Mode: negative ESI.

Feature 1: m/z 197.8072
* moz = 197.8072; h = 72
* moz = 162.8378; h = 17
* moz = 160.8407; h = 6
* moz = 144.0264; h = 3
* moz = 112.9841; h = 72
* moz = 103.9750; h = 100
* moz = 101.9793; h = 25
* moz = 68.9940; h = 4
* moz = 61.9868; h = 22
Likely inorganic or metal-containing ion. Confidence 0.80. The spectrum may be mixed. tR 1776 s. CE 21.5.

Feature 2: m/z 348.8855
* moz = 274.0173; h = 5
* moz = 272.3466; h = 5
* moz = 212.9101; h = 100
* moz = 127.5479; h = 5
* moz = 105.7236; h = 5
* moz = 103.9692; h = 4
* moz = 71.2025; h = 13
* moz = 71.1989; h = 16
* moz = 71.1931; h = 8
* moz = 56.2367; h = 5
Likely inorganic or metal-containing ion. This scan alone may not settle the call. Confidence 0.78. tR 1777 s. CE 21.5.

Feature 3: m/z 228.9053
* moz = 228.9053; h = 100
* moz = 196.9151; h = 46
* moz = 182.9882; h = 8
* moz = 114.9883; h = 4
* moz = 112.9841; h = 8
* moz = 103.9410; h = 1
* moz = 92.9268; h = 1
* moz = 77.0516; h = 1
Likely inorganic or metal-containing ion. Confidence 0.80. tR 1778 s. CE 21.5.

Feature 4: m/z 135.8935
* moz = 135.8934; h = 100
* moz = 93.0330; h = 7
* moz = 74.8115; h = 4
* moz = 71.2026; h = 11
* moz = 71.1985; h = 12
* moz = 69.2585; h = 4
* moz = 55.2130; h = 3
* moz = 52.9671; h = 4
Likely inorganic or metal-containing ion. This scan alone may not settle the call. Confidence 0.78. tR 1778 s. CE 21.5.

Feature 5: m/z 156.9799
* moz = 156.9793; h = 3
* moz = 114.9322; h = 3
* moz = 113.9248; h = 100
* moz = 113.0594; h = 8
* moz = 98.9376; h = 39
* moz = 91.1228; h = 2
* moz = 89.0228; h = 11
Likely inorganic or metal-containing ion. Confidence 0.80. tR 1779 s. CE 21.5.

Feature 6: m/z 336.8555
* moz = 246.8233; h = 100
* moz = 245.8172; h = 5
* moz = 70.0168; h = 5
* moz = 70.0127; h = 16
Likely inorganic or metal-containing ion. Confidence 0.80. tR 1781 s. CE 21.5.

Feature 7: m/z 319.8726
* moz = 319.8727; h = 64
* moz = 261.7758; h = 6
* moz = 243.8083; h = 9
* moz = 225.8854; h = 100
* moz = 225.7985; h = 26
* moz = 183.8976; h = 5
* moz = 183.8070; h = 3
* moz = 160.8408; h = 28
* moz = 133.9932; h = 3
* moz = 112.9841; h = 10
Likely inorganic or metal-containing ion. Confidence 0.80. tR 1782 s. CE 21.5.

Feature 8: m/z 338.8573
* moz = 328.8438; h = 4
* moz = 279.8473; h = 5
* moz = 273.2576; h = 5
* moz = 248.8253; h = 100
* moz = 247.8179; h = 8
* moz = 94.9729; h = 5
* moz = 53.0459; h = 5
Likely inorganic or metal-containing ion. Confidence 0.65. tR 1782 s. CE 21.5.

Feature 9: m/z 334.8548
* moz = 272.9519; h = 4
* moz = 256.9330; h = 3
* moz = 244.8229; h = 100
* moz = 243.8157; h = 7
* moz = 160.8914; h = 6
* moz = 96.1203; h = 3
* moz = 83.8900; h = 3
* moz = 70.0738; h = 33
Likely inorganic or metal-containing ion. This scan alone may not settle the call. Confidence 0.78. tR 1784 s. CE 21.5.

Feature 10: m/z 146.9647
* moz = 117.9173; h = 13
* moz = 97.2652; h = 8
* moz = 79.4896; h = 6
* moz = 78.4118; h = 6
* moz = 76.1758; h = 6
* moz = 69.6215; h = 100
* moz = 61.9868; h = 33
Likely inorganic or metal-containing ion. This scan alone may not settle the call. Confidence 0.78. tR 1785 s. CE 21.5.

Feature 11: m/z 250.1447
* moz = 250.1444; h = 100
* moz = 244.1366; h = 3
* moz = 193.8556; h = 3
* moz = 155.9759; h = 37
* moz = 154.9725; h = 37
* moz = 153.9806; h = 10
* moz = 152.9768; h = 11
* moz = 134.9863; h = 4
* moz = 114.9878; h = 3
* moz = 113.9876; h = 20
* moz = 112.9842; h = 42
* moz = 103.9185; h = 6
Likely inorganic or metal-containing ion. Confidence 0.80. The spectrum may be mixed. tR 1785 s. CE 21.5.

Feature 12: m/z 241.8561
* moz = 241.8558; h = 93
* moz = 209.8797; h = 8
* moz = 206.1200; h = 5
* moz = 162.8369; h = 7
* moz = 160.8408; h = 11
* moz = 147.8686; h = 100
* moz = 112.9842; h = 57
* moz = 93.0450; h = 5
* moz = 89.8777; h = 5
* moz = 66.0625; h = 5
Likely inorganic or metal-containing ion. This scan alone may not settle the call. Confidence 0.78. tR 1786 s. CE 21.5.

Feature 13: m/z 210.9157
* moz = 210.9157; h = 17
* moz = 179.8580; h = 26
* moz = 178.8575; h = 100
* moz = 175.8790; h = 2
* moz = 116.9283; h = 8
Likely inorganic or metal-containing ion. Confidence 0.80. The spectrum may be mixed. tR 1786 s. CE 21.5.

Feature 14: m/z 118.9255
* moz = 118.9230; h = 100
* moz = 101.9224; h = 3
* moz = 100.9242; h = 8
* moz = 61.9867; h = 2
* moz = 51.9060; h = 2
Likely inorganic or metal-containing ion. Confidence 0.65. The spectrum may be mixed. tR 1790 s. CE 21.5.

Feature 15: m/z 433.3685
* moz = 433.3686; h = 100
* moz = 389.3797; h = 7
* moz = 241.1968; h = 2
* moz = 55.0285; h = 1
Ion formula C28H49O3-; adduct and structure open. tR 1791 s. CE 21.5.

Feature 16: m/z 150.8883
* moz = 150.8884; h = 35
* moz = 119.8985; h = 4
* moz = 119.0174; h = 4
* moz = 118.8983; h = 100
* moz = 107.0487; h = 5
Likely inorganic or metal-containing ion. This scan alone may not settle the call. Confidence 0.78. tR 1792 s. CE 21.5.

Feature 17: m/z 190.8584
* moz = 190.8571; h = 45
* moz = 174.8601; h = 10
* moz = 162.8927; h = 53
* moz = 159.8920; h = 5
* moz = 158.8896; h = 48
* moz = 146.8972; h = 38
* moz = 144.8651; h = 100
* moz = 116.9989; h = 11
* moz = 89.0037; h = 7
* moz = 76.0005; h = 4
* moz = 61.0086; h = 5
Likely inorganic or metal-containing ion. Confidence 0.80. The spectrum may be mixed. tR 1794 s. CE 21.5.

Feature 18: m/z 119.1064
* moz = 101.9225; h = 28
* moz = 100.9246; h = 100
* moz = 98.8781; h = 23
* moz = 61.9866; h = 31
Likely inorganic or metal-containing ion. This scan alone may not settle the call. Confidence 0.78. The spectrum may be mixed. tR 1796 s. CE 21.5.

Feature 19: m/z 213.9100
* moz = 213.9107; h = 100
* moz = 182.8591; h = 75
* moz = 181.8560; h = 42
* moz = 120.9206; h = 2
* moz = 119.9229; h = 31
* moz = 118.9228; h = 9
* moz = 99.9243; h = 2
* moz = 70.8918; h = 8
Likely inorganic or metal-containing ion. Confidence 0.80. tR 1799 s. CE 21.5.

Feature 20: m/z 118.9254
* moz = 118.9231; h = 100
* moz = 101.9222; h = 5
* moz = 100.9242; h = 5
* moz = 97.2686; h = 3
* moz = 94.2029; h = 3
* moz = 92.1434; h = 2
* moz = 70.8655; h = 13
Likely inorganic or metal-containing ion. This scan alone may not settle the call. Confidence 0.78. The spectrum may be mixed. tR 1801 s. CE 21.5.

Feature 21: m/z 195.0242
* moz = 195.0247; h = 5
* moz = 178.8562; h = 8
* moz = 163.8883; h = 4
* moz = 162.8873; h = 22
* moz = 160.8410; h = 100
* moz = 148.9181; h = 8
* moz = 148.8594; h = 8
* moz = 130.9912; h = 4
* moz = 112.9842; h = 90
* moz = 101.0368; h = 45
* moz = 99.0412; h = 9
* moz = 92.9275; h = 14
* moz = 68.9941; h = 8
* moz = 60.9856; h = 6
Likely inorganic or metal-containing ion. Confidence 0.80. The spectrum may be mixed. tR 1801 s. CE 21.5.

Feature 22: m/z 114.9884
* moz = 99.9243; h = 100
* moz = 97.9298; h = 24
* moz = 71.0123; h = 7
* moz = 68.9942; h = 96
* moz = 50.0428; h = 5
Likely inorganic or metal-containing ion. This scan alone may not settle the call. Confidence 0.78. The spectrum may be mixed. tR 1803 s. CE 21.5.

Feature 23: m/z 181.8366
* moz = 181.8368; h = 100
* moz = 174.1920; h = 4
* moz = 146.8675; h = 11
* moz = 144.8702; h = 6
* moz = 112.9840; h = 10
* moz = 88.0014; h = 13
Likely inorganic or metal-containing ion. Confidence 0.80. tR 1803 s. CE 21.5.

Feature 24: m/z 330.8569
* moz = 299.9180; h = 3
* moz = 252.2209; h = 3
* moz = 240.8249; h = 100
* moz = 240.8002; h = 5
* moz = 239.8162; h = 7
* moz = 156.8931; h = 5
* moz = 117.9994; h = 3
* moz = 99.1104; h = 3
Likely inorganic or metal-containing ion. This scan alone may not settle the call. Confidence 0.78. tR 1804 s. CE 21.5.

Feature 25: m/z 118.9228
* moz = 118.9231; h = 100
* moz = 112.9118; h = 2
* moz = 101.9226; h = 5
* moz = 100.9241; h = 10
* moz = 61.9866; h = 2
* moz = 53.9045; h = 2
Likely inorganic or metal-containing ion. Confidence 0.65. The spectrum may be mixed. tR 1805 s. CE 21.5.

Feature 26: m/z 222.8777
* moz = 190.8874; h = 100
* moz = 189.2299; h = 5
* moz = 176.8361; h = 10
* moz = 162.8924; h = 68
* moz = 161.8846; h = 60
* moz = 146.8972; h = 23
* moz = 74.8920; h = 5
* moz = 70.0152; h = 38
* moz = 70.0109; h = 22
Likely inorganic or metal-containing ion. Confidence 0.80. tR 1805 s. CE 21.5.

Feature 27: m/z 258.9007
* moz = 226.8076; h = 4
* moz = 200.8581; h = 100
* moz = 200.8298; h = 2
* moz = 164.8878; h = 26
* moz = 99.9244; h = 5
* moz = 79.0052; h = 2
Likely inorganic or metal-containing ion. This scan alone may not settle the call. Confidence 0.78. tR 1805 s. CE 21.5.

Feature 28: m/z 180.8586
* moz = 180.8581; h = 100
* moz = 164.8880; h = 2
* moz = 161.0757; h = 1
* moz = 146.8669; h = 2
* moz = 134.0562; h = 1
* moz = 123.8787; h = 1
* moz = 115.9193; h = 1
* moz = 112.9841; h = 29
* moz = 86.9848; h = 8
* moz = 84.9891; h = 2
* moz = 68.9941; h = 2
Likely inorganic or metal-containing ion. Confidence 0.80. The spectrum may be mixed. tR 1806 s. CE 21.5.

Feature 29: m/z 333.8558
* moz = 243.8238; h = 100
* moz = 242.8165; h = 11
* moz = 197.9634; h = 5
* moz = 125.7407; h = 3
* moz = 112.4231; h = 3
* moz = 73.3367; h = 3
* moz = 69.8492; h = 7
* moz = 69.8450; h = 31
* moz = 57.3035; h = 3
Likely inorganic or metal-containing ion. This scan alone may not settle the call. Confidence 0.78. tR 1807 s. CE 21.5.

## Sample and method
Species: Solanum lycopersicum
Instrument: Thermo Q Exactive Plus Orbitrap
Sample metadata: extract: isopropanol/chloroform/methanol lipid extraction; method: C30 reversed phase, negative mode; treatment: hypoxia (48 h waterlogging); material: roots; strain: Moneymaker
Study: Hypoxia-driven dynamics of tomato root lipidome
